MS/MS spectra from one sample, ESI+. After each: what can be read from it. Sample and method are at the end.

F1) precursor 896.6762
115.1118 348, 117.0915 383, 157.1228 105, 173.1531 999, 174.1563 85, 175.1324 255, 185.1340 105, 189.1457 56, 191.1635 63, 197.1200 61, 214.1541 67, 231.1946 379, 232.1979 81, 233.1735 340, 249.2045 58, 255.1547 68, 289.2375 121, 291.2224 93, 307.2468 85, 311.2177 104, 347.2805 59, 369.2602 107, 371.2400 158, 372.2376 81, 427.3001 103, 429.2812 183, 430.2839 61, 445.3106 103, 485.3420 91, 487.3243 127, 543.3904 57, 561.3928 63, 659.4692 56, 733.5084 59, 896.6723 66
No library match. No formula scored well. Small ions: 157.1228 C9H17O2+, 117.0915 C6H13O2+. Retention time: 535 s.

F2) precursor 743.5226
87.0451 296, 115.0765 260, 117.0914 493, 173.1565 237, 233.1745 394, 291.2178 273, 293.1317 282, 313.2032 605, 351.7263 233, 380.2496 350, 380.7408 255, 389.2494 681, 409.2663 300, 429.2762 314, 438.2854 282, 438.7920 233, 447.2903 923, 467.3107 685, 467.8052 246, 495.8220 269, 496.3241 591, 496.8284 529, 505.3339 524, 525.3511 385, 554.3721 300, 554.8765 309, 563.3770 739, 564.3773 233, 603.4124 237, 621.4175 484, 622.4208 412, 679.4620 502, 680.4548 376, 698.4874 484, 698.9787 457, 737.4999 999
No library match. No formula scored well. Small ions: 117.0914 C6H13O2+, 115.0765 C6H11O2+, 87.0451 C4H7O2+. Retention time: 542 s.

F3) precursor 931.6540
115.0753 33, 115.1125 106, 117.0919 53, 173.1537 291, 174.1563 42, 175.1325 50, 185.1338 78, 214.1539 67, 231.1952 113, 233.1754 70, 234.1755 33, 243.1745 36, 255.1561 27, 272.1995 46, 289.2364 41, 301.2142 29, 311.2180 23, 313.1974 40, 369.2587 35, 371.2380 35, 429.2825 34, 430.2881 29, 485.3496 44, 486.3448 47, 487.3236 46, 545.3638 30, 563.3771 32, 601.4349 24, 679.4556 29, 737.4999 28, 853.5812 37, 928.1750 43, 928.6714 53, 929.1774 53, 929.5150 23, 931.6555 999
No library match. No formula scored well. Small ions: 117.0919 C6H13O2+, 115.1125 C7H15O+. Retention time: 553 s.

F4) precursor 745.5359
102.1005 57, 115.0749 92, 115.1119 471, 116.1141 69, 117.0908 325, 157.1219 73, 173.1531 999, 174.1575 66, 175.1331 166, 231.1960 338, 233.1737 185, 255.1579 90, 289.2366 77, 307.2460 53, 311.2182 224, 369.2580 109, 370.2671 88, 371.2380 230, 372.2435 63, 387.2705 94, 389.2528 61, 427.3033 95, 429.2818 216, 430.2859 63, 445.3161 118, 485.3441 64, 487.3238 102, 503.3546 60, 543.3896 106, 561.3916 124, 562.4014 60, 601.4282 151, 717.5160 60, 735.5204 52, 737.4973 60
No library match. Candidate ion formulas, none certain: C43H73N2O8+ (score 0.09, explains 95%). Retention time: 555 s.

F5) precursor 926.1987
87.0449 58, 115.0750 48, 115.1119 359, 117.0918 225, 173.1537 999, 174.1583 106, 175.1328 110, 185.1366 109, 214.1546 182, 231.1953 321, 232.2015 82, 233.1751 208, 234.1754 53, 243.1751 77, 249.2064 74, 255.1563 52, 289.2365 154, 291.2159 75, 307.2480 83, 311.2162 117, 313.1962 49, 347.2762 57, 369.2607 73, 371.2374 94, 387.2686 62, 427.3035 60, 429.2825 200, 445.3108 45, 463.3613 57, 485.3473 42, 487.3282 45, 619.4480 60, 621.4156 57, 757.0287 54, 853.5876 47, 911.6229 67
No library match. No formula scored well. Small ions: 117.0918 C6H13O2+, 87.0449 C4H7O2+. Retention time: 555 s.

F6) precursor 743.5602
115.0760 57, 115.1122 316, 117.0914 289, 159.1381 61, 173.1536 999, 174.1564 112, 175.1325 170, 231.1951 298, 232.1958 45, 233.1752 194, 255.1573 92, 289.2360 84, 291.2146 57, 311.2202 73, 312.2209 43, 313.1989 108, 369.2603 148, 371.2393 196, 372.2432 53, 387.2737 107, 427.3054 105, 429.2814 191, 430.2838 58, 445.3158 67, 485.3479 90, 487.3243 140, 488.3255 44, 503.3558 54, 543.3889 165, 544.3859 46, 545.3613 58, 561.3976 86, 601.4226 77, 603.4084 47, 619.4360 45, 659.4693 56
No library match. No formula scored well. Small ions: 117.0914 C6H13O2+, 115.1122 C7H15O+, 115.0760 C6H11O2+. Retention time: 556 s.

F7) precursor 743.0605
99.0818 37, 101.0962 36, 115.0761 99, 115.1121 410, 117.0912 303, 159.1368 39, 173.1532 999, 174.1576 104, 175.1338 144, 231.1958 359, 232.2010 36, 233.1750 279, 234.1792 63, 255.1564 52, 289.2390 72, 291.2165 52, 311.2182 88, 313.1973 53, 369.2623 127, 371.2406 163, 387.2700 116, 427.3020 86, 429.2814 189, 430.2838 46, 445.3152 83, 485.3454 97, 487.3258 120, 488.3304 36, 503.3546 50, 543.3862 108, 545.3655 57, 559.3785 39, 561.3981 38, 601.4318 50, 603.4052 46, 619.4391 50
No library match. No formula scored well. Small ions: 115.1121 C7H15O+, 115.0761 C6H11O2+. Retention time: 558 s.

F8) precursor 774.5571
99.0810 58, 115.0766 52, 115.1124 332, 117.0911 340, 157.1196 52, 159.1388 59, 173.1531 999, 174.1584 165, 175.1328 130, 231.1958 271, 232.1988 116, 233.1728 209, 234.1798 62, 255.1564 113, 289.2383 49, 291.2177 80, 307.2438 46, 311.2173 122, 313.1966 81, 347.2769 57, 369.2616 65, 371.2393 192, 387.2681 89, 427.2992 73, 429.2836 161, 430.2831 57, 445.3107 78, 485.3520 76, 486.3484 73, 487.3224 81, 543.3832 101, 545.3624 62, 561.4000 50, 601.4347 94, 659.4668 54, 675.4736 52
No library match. No formula scored well. Small ions: 159.1388 C9H19O2+, 115.1124 C7H15O+, 99.0810 C6H11O+. Retention time: 565 s.

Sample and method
Organism: Homo sapiens
Mass spectrometer: maXis
Study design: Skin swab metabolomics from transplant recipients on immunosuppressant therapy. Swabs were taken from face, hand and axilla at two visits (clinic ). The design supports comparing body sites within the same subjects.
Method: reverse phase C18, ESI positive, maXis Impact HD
Material: axilla skin swab
Time: clinic visit
Side: Left
Treatment: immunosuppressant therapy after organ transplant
Clinical group: transplant recipients, chronic illness
Extract: methanol 100%
Project: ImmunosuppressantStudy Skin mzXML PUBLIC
